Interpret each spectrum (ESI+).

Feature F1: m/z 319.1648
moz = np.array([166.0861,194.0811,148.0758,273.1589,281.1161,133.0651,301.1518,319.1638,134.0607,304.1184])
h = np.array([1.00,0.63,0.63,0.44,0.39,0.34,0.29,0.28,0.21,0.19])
ann = ["C9H12NO2+","C10H12NO3+","C9H10NO+","C16H21N2O2+","","C9H9O+","","C17H23N2O4+ (precursor)","C8H8NO+",""]
Interpretation: Likely formula C17H22N2O4 ([M+H]+, ion C17H23N2O4+). Estimated probability 0.89. RT 2.6 min.

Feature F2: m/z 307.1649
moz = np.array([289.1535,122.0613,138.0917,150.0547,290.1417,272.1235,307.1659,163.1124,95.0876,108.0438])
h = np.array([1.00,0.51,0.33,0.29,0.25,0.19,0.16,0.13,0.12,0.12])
ann = ["C16H21N2O3+","","C8H12NO+","C8H8NO2+","","","C16H23N2O4+ (precursor)","C11H15O+","","C6H6NO+"]
Interpretation: Likely formula C16H22N2O4 ([M+H]+, ion C16H23N2O4+). A better scan would help confirm this. Estimated probability 0.72. RT 2.6 min.

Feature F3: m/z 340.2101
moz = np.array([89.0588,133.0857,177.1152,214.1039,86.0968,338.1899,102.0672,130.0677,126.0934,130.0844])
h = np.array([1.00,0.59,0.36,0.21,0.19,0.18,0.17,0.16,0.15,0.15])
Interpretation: Low-mass fragments fit 133.0857 C6H13O3+, 86.0968 C5H12N+. Often a marker: 133.0857 (polyethylene glycol unit), 86.0968 (leucine or isoleucine immonium); isomers are possible. RT 2.4 min.

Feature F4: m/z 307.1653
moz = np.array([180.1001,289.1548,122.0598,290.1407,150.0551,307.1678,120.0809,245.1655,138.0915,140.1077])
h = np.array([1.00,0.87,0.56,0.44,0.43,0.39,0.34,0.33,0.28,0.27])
ann = ["","C16H21N2O3+","C7H8NO+","","C8H8NO2+","C16H23N2O4+ (precursor)","C8H10N+","C15H21N2O+","C8H12NO+","C8H14NO+"]
Interpretation: Ion formula probably C16H23N2O4+. Estimated probability 0.53. RT 2.6 min.

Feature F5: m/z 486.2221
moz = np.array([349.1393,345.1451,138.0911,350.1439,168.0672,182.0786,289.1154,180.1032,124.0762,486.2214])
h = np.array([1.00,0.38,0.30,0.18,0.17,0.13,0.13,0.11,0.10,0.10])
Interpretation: Low-mass fragments fit 138.0911 C8H12NO+, 124.0762 C7H10NO+. RT 2.7 min.

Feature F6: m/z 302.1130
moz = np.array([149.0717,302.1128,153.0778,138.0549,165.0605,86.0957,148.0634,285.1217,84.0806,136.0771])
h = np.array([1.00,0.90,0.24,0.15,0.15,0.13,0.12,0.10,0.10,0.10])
ann = ["C8H9N2O+","C15H16N3O4+ (precursor)","C8H11NO2+•","C7H8NO2+","","","C8H8N2O+•","","C5H10N+",""]
Interpretation: Ion formula probably C15H16N3O4+. Estimated probability 0.53. RT 2.5 min.

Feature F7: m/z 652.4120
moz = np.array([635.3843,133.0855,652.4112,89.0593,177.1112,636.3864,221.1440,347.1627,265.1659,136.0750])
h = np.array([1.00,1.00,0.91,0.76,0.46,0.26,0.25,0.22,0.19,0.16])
ann = ["C28H59O15+","C6H13O3+","C28H62NO15+ (precursor)","C4H9O2+","C8H17O4+","","","","",""]
Interpretation: [M+NH4]+ of C28H58O15, probably HO-PEG14-OH, OCCOCCOCCOCCOCCOCCOCCOCCOCCOCCOCCOCCOCCOCCO. Likely class: Organooxygen compounds. Estimated probability 0.82. RT 2.4 min.
Structure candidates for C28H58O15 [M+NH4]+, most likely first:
HO-PEG14-OH, OCCOCCOCCOCCOCCOCCOCCOCCOCCOCCOCCOCCOCCOCCO: 82%
something else: 18%

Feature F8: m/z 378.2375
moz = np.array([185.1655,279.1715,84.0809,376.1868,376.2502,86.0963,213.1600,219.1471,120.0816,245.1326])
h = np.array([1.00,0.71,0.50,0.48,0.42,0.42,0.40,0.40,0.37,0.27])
ann = ["C10H21N2O+","","C5H10N+","","","C5H12N+","C11H21N2O2+","","C8H10N+","C19H17+"]
Interpretation: Ion formula probably C20H32N3O4+. A better scan would help confirm this. Estimated probability 0.75. RT 2.5 min.
Structure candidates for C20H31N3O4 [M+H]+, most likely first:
Val-Ile-Phe, CCC(C)C(NC(=O)C(N)C(C)C)C(=O)NC(Cc1ccccc1)C(=O)O: 6%
Ile-Val-Phe, CCC(C)C(N)C(=O)NC(C(=O)NC(Cc1ccccc1)C(=O)O)C(C)C: 4%
Leu-Val-Phe, CC(C)CC(N)C(=O)NC(C(=O)NC(Cc1ccccc1)C(=O)O)C(C)C: 3%
Val-Leu-Phe, CC(C)CC(NC(=O)C(N)C(C)C)C(=O)NC(Cc1ccccc1)C(=O)O: 3%
something else: 84%

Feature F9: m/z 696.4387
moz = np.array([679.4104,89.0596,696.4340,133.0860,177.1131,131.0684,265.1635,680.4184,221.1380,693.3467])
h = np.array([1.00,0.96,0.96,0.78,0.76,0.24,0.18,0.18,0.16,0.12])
ann = ["C30H63O16+","C4H9O2+","C30H66NO16+ (precursor)","C6H13O3+","","","C12H25O6+","","C10H21O5+",""]
Interpretation: [M+NH4]+ of C30H62O16, probably HO-PEG15-OH, OCCOCCOCCOCCOCCOCCOCCOCCOCCOCCOCCOCCOCCOCCOCCO. Likely class: Organooxygen compounds. Estimated probability 0.72. RT 2.4 min.
Structure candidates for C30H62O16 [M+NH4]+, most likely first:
HO-PEG15-OH, OCCOCCOCCOCCOCCOCCOCCOCCOCCOCCOCCOCCOCCOCCOCCO: 72%
something else: 28%

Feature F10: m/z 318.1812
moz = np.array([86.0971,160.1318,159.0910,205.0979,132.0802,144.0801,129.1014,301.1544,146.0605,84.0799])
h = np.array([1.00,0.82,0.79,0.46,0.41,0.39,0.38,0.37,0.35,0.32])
ann = ["C5H12N+","","C10H11N2+","C11H13N2O2+","C9H10N+","C10H10N+","C6H13N2O+","C17H21N2O3+","C9H8NO+","C5H10N+"]
Interpretation: [M+H]+ of C17H23N3O3; a weak lead is H-ile-trp-oh, CCC(C)C(N)C(=O)NC(Cc1c[nH]c2ccccc12)C(=O)O or something close to it. Likely class: Carboxylic acids and derivatives. Estimated probability 0.69. RT 2.4 min.
Structure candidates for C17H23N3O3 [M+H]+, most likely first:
H-ile-trp-oh, CCC(C)C(N)C(=O)NC(Cc1c[nH]c2ccccc12)C(=O)O: 34%
Leu-Trp, CC(C)CC(N)C(=O)NC(Cc1c[nH]c2ccccc12)C(=O)O: 9%
tryptophylisoleucine, CCC(C)C(NC(=O)C(N)Cc1c[nH]c2ccccc12)C(=O)O: 7%
CC(C)CC(NC(=O)C(N)Cc1c[nH]c2ccccc12)C(=O)O: 6%
something else: 44%

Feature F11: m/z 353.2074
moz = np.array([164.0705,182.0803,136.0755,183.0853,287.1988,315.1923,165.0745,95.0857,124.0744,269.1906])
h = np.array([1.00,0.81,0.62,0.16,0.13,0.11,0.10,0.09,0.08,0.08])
ann = ["C9H10NO2+","C9H12NO3+","C8H10NO+","","","C15H27N2O5+","","C7H11+","",""]
Interpretation: Ion formula probably C18H29N2O5+. Estimated probability 0.71. RT 2.6 min.

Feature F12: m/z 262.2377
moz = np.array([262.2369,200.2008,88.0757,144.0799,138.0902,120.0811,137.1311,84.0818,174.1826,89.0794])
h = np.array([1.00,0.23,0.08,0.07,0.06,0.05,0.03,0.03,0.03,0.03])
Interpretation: Ion formula probably C14H32NO3+. RT 2.6 min.

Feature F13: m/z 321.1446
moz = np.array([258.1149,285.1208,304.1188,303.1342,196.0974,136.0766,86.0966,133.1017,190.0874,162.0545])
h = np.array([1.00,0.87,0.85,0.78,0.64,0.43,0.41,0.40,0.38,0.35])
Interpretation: Ion formula probably C16H21N2O5+. RT 2.5 min.

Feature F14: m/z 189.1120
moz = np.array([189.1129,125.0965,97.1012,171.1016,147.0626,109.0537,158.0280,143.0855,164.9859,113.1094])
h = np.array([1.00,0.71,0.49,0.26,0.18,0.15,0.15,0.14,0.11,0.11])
ann = ["C9H17O4+ (precursor)","C8H13O+","C7H13+","C9H15O3+","","","","","",""]
Interpretation: Likely formula C9H16O4 ([M+H]+, ion C9H17O4+). Estimated probability 0.89. RT 2.4 min.

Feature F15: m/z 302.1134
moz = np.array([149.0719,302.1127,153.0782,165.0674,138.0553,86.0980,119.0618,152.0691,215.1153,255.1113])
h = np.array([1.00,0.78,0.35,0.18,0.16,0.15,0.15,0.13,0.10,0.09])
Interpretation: Low-mass fragments fit 138.0553 C7H8NO2+. RT 2.5 min.

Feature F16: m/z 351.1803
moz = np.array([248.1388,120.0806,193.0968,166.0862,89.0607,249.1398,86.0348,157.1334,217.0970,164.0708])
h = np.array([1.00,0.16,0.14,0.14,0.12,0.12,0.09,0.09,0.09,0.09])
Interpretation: Low-mass fragments fit 157.1334 C8H17N2O+, 120.0806 C8H10N+. Often a marker: 120.0806 (phenylalanine immonium); isomers are possible. RT 2.4 min.

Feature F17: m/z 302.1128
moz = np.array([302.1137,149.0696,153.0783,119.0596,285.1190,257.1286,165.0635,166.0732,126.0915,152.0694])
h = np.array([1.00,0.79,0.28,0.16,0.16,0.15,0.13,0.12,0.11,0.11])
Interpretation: Ion formula probably C15H16N3O4+. This spectrum alone may not be enough to confirm it. RT 2.5 min.

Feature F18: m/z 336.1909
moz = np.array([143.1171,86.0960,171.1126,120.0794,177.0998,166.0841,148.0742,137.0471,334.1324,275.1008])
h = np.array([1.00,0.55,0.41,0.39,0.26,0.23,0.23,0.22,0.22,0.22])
ann = ["C7H15N2O+","C5H12N+","C8H15N2O2+","","","","","C7H7NO2+•","",""]
Interpretation: Ion formula probably C17H26N3O4+. Estimated probability 0.57. RT 2.5 min.
Structure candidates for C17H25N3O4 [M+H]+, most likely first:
Gly-Leu-Phe, CC(C)CC(NC(=O)CN)C(=O)NC(Cc1ccccc1)C(=O)O: 22%
Leu-Gly-Phe, CC(C)CC(N)C(=O)NCC(=O)NC(Cc1ccccc1)C(=O)O: 8%
Gly-Ile-Phe, CCC(C)C(NC(=O)CN)C(=O)NC(Cc1ccccc1)C(=O)O: 5%
Ile-Gly-Phe, CCC(C)C(N)C(=O)NCC(=O)NC(Cc1ccccc1)C(=O)O: 4%
something else: 61%

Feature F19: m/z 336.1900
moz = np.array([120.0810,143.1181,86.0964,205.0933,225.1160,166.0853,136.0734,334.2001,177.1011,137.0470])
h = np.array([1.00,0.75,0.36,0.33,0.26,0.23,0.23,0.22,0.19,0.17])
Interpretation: Low-mass fragments fit 143.1181 C7H15N2O+, 120.0810 C8H10N+, 86.0964 C5H12N+. Often a marker: 120.0810 (phenylalanine immonium), 86.0964 (leucine or isoleucine immonium); isomers are possible. RT 2.4 min.

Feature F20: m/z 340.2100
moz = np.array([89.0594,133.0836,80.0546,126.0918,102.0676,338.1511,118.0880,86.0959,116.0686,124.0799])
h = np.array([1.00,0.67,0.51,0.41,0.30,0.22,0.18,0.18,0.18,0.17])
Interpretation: Low-mass fragments fit 126.0918 C7H12NO+, 89.0594 C4H9O2+, 86.0959 C5H12N+. Often a marker: 89.0594 (polyethylene glycol unit), 86.0959 (leucine or isoleucine immonium); isomers are possible. RT 2.4 min.

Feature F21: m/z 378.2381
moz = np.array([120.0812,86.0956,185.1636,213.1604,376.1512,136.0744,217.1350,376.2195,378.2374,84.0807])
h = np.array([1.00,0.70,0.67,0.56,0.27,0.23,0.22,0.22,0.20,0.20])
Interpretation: Likely formula C20H31N3O4 ([M+H]+, ion C20H32N3O4+). RT 2.5 min.

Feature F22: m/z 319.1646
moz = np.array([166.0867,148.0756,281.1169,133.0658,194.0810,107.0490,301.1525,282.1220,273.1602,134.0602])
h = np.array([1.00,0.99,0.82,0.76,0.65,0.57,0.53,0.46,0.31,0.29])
ann = ["C9H12NO2+","C9H10NO+","","","C10H12NO3+","C7H7O+","","","C16H21N2O2+","C8H8NO+"]
Interpretation: Ion formula probably C17H23N2O4+. Estimated probability 0.77. RT 2.6 min.

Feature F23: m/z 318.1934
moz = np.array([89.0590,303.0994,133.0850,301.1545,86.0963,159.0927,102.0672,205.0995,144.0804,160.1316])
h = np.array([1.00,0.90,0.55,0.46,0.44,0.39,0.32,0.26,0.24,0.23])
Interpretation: Low-mass fragments fit 144.0804 C10H10N+, 86.0963 C5H12N+. Often a marker: 86.0963 (leucine or isoleucine immonium); isomers are possible. RT 2.4 min.

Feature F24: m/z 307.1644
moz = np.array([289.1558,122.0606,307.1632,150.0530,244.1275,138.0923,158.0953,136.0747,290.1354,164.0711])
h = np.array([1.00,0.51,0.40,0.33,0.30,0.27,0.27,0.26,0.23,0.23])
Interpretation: Ion formula probably C16H23N2O4+. A better scan would help confirm this. RT 2.6 min.

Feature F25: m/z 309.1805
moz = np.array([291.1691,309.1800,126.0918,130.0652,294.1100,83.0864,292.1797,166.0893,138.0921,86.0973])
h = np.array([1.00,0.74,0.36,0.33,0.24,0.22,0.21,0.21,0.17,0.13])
ann = ["C16H23N2O3+","C16H25N2O4+ (precursor)","C7H12NO+","C9H8N+","","C6H11+","","","C8H12NO+","C5H12N+"]
Interpretation: Likely formula C16H24N2O4 ([M+H]+, ion C16H25N2O4+). Estimated probability 0.79. RT 2.4 min.

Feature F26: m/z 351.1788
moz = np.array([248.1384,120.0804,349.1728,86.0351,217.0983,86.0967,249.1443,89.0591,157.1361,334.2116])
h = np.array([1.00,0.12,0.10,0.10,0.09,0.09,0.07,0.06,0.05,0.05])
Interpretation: Low-mass fragments fit 120.0804 C8H10N+, 89.0591 C4H9O2+, 86.0967 C5H12N+. RT 2.4 min.

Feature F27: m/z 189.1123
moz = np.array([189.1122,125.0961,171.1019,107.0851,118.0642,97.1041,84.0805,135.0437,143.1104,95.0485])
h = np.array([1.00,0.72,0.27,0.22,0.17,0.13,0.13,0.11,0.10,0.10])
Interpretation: Neutral losses: H2O to 171.1019, CH2O2 + H2O to 125.0961. Low-mass fragments fit 171.1019 C9H15O3+, 125.0961 C8H13O+, 84.0805 C5H10N+. Often a marker: 84.0805 (lysine or pipecolate immonium); isomers are possible. RT 2.4 min.

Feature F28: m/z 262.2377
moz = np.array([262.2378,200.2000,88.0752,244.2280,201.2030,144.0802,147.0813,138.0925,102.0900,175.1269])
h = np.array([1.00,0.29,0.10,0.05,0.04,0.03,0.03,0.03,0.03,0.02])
ann = ["C14H32NO3+ (precursor)","C12H26NO+","C4H10NO+","","","","","","",""]
Interpretation: Likely formula C14H31NO3 ([M+H]+, ion C14H32NO3+). Estimated probability 0.79. RT 2.6 min.

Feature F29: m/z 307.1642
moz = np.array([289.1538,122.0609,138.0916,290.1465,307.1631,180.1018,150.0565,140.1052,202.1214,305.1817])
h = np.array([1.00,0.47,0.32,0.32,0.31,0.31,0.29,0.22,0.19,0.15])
ann = ["C16H21N2O3+","C7H8NO+","C8H12NO+","","C16H23N2O4+ (precursor)","C10H14NO2+","","","",""]
Interpretation: Likely formula C16H22N2O4 ([M+H]+, ion C16H23N2O4+). A better scan would help confirm this. Estimated probability 0.72. RT 2.6 min.

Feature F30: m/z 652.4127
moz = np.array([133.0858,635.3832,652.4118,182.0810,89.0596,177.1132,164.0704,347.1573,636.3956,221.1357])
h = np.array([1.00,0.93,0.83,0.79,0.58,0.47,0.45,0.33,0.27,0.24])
ann = ["C6H13O3+","C28H59O15+","C28H62NO15+ (precursor)","C9H12NO3+","C4H9O2+","","C9H10NO2+","C15H25NO8+•","",""]
Interpretation: Ion formula probably C28H62NO15+. Estimated probability 0.80. RT 2.3 min.

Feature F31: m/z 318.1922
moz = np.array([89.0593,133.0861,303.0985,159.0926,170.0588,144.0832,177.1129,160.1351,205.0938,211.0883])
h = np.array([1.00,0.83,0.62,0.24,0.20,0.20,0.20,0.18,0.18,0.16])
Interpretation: Low-mass fragments fit 133.0861 C6H13O3+, 89.0593 C4H9O2+. Often a marker: 133.0861 (polyethylene glycol unit), 89.0593 (polyethylene glycol unit); isomers are possible. RT 2.3 min.

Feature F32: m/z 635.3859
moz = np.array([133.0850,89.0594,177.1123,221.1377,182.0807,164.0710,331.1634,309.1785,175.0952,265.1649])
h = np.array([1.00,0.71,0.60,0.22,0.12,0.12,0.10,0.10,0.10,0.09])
ann = ["C6H13O3+","C4H9O2+","C8H17O4+","C10H21O5+","","","","","","C12H25O6+"]
Interpretation: [M+H]+ of C28H58O15, probably HO-PEG14-OH, OCCOCCOCCOCCOCCOCCOCCOCCOCCOCCOCCOCCOCCOCCO. Likely class: Organooxygen compounds. A better scan would help confirm this. Estimated probability 0.76. RT 2.3 min.
Structure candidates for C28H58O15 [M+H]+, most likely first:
HO-PEG14-OH, OCCOCCOCCOCCOCCOCCOCCOCCOCCOCCOCCOCCOCCOCCO: 76%
something else: 24%

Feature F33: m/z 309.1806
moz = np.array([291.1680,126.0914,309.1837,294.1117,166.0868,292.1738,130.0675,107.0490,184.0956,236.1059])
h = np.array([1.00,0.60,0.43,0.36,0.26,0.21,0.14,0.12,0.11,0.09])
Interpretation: Likely formula C16H24N2O4 ([M+H]+, ion C16H25N2O4+). RT 2.4 min.

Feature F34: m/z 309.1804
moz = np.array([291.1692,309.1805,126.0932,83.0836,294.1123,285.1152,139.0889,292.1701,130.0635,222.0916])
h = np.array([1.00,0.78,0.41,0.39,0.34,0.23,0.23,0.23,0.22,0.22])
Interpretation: Ion formula probably C16H25N2O4+. Some main peaks are unassigned, so the spectrum may be mixed. RT 2.3 min.

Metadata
Organism or sample type: Homo sapiens
Instrument: maXis
Preparation in this study: Swab heads extracted with 90% ethanol, sonicated, dried and resuspended; RP-HPLC (Kinetex C18) with Bruker Impact HD qTOF, positive ESI, data-dependent MS/MS, 13 min gradient.
Run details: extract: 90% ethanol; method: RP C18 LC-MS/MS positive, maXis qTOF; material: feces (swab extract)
Title: AMG 500 antibiotics 09222016
